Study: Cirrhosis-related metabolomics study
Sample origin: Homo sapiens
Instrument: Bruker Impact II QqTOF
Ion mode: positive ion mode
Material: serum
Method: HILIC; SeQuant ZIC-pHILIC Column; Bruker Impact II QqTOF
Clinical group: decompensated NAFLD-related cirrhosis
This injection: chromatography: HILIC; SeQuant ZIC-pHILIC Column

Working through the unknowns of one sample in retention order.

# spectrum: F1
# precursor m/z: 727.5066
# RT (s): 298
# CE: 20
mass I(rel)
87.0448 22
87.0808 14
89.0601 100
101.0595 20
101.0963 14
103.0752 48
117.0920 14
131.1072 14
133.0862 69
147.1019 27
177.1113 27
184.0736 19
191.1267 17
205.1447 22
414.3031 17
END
Fragments with one fitting formula: 117.0920 C6H13O2+, 89.0601 C4H9O2+, 87.0448 C4H7O2+. Possible markers: 89.0601 (polyethylene glycol unit). No formula scored well. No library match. The spectrum may be mixed.

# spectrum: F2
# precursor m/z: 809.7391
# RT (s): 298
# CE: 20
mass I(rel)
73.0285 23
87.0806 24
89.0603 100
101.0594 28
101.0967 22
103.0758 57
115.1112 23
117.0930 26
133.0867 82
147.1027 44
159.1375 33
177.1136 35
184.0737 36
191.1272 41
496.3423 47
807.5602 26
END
Fragments with one fitting formula: 147.1027 C7H15O3+, 89.0603 C4H9O2+, 73.0285 C3H5O2+. Possible markers: 89.0603 (polyethylene glycol unit). No formula scored well. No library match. The spectrum may be mixed.

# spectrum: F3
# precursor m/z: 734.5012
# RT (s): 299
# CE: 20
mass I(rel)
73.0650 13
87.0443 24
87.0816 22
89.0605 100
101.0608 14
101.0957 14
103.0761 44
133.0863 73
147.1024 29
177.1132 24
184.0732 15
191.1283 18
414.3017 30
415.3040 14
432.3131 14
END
Fragments with one fitting formula: 101.0608 C5H9O2+, 89.0605 C4H9O2+, 87.0816 C5H11O+, 87.0443 C4H7O2+. Possible markers: 89.0605 (polyethylene glycol unit). No formula scored well. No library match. The spectrum may be mixed.

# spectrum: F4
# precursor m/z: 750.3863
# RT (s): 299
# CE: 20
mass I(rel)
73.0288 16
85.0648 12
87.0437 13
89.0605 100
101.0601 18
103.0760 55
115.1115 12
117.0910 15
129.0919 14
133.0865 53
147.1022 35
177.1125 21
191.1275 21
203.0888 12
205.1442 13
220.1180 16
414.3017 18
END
Fragments with one fitting formula: 89.0605 C4H9O2+, 87.0437 C4H7O2+, 73.0288 C3H5O2+. Possible markers: 89.0605 (polyethylene glycol unit). Formula candidates: C42H56NO11+, score 0.15. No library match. The spectrum may be mixed.

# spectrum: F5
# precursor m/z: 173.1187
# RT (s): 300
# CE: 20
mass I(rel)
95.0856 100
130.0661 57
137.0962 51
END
Tentative composition C9H17O3+. This ion alone may not settle the call. Estimated probability 0.51.
Peak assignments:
  137.0962 C9H13O+ (2 H2O lost)
  95.0856 C7H11+ (C2H6O3 lost)

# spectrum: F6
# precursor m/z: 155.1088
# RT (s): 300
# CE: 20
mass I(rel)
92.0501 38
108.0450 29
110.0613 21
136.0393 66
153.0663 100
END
No formula scored well. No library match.

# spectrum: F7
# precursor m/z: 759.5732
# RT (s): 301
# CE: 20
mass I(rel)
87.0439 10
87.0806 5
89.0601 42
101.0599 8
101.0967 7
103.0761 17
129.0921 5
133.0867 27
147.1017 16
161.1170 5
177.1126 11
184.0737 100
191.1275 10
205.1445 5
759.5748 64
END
Likely the lipid PC 34:2 (C42H80NO8P, [M+H]+). What was isolated is the M+1 isotope of that ion. Estimated probability 0.71. The spectrum may be mixed.

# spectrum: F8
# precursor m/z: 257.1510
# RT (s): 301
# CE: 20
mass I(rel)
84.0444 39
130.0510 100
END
Likely formula C12H20N2O4 ([M+H]+, ion C12H21N2O4+). A better scan would help confirm this. Estimated probability 0.92.
Peak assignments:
  130.0510 C5H8NO3+
  84.0444 C4H6NO+
